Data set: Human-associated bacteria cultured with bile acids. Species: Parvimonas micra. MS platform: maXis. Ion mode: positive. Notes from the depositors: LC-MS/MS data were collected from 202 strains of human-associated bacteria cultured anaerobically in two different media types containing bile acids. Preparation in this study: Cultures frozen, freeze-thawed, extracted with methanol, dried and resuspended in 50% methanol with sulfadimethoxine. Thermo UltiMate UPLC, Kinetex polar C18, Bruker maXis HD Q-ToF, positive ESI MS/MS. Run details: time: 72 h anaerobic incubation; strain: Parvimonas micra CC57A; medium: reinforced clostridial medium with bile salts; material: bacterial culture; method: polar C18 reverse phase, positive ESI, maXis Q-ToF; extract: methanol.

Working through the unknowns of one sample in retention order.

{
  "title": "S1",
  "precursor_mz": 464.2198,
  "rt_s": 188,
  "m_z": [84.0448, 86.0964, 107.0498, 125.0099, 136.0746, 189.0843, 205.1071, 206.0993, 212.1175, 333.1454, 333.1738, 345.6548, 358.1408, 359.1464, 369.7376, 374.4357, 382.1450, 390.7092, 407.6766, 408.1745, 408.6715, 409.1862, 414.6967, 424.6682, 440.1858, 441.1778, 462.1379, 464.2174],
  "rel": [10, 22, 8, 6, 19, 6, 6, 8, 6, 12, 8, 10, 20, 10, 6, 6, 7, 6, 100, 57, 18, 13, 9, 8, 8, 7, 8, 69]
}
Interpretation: Small ions: 107.0498 C7H7O+, 86.0964 C5H12N+, 84.0448 C4H6NO+.

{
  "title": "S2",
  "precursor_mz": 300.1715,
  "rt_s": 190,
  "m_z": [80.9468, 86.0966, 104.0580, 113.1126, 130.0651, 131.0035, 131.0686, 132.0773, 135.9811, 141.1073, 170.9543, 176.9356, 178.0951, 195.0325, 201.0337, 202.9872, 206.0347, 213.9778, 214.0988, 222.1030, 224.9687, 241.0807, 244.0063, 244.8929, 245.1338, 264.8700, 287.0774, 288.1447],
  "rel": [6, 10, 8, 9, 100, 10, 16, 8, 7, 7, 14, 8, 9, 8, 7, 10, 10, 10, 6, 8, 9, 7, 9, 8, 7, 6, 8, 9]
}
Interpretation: Best ion formula, uncertain: C17H22N3O2+. Confidence 0.55.
Peak assignments: 222.1030 C14H12N3+ | 132.0773 C4H10N3O2+ | 130.0651 C9H8N+ | 86.0966 C5H12N+

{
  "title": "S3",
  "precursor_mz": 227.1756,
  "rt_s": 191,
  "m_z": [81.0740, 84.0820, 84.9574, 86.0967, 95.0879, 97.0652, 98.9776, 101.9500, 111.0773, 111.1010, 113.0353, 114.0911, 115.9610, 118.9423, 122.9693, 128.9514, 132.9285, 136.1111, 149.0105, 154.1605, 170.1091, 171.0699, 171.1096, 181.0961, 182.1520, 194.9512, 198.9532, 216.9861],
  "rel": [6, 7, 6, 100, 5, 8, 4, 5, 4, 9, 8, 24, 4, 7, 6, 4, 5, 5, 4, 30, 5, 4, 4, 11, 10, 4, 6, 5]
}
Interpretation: Best ion formula, uncertain: C12H23N2O2+. Class: Carboxylic acids and derivatives. Confidence 0.90.
Peak assignments: 136.1111 C9H14N+ | 114.0911 C6H12NO+ | 113.0353 C4H5N2O2+ | 97.0652 C6H9O+ | 86.0967 C5H12N+

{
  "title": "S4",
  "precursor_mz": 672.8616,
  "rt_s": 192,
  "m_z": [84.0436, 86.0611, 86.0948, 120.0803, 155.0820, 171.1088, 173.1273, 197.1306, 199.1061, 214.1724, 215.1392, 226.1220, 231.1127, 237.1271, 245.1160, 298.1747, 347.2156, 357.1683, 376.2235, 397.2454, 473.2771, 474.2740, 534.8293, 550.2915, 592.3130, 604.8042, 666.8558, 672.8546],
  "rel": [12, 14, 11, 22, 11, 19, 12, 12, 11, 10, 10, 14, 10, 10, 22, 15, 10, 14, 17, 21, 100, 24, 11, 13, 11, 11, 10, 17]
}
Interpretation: Small ions: 120.0803 C8H10N+, 84.0436 C4H6NO+.

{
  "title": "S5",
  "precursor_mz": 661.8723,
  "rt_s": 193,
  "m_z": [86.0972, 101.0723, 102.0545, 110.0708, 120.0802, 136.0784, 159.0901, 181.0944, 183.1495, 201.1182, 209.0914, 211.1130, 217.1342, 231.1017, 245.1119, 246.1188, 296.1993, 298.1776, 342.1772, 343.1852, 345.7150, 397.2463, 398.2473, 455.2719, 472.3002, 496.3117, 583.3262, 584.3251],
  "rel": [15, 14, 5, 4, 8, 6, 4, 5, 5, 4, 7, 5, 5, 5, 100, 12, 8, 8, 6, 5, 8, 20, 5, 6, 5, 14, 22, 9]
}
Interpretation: Small ions: 120.0802 C8H10N+, 86.0972 C5H12N+.

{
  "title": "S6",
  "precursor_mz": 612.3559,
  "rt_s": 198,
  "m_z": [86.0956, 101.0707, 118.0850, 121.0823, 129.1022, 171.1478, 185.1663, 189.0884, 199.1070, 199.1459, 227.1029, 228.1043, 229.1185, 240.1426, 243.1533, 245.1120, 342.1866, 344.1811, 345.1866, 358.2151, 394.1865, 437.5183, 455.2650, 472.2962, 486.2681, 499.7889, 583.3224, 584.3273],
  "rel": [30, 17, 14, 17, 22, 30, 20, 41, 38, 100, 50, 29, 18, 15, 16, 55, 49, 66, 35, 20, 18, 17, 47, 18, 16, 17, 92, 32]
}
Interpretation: Small ions: 101.0707 C4H9N2O+, 86.0956 C5H12N+.

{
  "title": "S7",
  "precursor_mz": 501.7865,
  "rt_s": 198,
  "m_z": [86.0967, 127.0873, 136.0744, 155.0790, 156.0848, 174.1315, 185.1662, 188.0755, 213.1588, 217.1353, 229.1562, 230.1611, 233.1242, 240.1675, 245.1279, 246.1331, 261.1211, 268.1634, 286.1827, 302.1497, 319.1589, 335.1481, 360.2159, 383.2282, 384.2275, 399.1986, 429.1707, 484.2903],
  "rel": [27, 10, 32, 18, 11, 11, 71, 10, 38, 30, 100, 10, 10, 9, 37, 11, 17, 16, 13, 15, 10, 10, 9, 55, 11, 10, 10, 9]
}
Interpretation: Small ions: 127.0873 C6H11N2O+, 86.0967 C5H12N+.

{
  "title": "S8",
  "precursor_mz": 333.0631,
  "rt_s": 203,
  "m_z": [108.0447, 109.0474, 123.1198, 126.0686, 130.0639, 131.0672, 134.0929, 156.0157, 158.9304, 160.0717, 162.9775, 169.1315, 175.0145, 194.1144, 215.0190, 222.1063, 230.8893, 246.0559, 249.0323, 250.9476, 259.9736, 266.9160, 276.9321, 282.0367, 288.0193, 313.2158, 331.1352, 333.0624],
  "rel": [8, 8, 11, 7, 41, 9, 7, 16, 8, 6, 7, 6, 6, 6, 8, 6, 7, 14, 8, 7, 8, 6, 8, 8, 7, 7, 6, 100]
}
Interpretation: Best ion formula, uncertain: C12H14N4NaO4S+. Another ion of the same compound would help confirm this.

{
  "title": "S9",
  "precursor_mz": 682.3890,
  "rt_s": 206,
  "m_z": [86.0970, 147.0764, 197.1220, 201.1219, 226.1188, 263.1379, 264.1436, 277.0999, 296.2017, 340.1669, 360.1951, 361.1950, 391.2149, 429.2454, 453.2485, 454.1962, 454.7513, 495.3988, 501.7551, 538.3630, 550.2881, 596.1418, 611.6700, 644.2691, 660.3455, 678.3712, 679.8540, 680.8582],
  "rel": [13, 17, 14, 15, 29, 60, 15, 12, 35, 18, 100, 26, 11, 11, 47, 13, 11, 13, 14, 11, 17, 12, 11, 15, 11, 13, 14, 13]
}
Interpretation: Small ions: 147.0764 C5H11N2O3+, 86.0970 C5H12N+.

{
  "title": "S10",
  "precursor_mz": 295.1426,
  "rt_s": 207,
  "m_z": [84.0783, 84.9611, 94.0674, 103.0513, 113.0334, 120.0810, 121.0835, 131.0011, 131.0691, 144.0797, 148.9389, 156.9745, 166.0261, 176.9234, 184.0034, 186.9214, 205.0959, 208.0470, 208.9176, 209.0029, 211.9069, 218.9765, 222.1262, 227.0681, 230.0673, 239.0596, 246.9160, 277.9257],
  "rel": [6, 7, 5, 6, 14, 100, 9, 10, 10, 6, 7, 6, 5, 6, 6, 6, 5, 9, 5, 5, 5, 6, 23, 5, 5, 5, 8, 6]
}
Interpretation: Ion C18H19N2O2+, likely [M+H]+ of C18H18N2O2; structure open. This scan alone may not settle the call. Confidence 0.72.
Peak assignments: 205.0959 C11H13N2O2+ | 120.0810 C8H10N+

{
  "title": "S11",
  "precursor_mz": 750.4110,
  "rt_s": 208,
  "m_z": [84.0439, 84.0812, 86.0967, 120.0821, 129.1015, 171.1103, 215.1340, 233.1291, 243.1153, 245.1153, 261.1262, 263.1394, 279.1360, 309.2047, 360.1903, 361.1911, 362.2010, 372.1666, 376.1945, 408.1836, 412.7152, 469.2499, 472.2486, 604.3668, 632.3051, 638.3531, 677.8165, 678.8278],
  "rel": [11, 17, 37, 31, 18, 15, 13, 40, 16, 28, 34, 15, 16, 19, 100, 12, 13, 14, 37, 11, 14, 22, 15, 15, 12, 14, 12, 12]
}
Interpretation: Small ions: 86.0967 C5H12N+, 84.0812 C5H10N+, 84.0439 C4H6NO+.

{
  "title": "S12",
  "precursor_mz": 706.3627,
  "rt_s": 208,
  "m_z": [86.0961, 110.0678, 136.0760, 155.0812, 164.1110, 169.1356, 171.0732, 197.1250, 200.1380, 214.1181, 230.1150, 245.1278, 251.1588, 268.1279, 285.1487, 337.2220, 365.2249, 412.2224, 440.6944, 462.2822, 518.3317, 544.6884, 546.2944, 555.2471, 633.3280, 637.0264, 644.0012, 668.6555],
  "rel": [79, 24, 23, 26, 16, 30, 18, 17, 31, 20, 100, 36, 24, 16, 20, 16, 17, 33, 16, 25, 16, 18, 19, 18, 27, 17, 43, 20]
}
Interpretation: Small ions: 136.0760 C8H10NO+, 86.0961 C5H12N+.

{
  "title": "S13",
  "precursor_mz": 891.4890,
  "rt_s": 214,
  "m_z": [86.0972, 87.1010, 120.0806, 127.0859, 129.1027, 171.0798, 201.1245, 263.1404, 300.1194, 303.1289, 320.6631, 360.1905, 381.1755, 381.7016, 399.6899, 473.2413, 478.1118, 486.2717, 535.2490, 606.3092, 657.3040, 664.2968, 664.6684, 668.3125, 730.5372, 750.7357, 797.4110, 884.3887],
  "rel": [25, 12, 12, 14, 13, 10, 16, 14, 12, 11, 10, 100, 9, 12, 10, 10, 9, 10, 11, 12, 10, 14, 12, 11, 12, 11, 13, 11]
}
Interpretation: Small ions: 129.1027 C6H13N2O+, 120.0806 C8H10N+, 86.0972 C5H12N+.

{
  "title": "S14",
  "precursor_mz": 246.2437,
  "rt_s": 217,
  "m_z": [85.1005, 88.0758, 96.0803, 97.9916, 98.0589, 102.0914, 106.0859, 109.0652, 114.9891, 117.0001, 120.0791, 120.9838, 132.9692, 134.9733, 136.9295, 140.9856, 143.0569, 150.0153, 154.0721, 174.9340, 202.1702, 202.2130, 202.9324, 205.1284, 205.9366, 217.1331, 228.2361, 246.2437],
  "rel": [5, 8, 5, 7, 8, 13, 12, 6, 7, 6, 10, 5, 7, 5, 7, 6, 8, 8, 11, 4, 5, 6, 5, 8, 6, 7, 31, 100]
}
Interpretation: Best ion formula, uncertain: C14H32NO2+.

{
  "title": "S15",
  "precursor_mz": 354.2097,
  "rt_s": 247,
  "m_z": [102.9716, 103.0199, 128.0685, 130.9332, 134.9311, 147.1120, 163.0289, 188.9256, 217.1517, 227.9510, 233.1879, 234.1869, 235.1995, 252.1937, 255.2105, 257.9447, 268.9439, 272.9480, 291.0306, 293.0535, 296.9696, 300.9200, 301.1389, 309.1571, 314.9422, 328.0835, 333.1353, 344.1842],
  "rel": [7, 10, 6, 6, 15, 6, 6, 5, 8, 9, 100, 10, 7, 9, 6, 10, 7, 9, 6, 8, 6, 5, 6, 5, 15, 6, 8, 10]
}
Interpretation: Best ion formula, uncertain: C19H32NO3S+. This scan alone may not settle the call.

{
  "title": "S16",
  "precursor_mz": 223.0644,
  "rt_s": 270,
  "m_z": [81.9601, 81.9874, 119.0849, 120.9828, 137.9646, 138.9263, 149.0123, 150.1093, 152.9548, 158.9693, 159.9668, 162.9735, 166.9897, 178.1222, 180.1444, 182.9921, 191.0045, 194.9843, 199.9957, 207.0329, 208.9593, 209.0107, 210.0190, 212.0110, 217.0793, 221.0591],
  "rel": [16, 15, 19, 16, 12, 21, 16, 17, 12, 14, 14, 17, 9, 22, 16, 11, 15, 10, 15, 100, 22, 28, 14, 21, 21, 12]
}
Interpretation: Best ion formula, uncertain: C9H19S3+. This scan alone may not settle the call. Some main peaks are unassigned, so the spectrum may be mixed.

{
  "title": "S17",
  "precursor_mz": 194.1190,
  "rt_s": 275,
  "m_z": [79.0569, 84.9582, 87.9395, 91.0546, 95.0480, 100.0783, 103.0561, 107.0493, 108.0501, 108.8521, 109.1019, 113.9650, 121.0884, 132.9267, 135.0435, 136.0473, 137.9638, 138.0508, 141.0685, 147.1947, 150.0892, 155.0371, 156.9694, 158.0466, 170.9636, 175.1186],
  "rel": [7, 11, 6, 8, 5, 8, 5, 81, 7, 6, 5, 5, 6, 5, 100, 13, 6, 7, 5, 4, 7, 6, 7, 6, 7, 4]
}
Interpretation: Small ions: 109.1019 C8H13+, 107.0493 C7H7O+, 91.0546 C7H7+.

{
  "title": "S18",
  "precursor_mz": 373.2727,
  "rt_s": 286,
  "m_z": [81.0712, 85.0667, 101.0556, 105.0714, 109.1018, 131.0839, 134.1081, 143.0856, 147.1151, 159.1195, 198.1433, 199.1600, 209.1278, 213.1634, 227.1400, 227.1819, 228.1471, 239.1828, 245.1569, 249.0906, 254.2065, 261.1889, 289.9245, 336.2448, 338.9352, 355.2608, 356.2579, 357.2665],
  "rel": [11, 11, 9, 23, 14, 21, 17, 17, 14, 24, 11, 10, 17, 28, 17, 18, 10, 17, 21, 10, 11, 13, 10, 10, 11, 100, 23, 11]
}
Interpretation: Composition C24H37O3+; not identified further. Some main peaks are unassigned, so the spectrum may be mixed.

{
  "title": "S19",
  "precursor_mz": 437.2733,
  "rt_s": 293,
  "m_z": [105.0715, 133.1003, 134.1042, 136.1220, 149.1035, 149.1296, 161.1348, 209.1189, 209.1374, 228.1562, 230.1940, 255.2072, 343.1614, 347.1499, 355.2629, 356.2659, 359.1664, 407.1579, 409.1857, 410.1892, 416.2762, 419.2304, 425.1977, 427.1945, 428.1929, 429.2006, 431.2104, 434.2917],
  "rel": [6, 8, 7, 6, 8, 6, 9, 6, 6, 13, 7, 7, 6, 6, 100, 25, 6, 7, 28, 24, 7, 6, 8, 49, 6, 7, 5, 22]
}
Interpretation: Best ion formula, uncertain: C25H41O4S+. This scan alone may not settle the call. Some main peaks are unassigned, so the spectrum may be mixed.
